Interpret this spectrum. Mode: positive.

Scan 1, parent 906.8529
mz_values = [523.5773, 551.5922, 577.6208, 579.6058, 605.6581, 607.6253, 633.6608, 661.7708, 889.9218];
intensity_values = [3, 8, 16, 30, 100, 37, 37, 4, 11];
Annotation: Composition C57H112NO6+; not identified further. A better scan would help confirm this. tR 29.1 min.

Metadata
Organism: Homo sapiens
Acquired on: LTQ Orbitrap Velos
Study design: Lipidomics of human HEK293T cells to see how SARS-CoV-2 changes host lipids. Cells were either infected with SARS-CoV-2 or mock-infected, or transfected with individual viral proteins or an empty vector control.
Run details: treatment: viral protein NSP6 plasmid; time: 48 h; strain: HEK293T; material: cells
Title: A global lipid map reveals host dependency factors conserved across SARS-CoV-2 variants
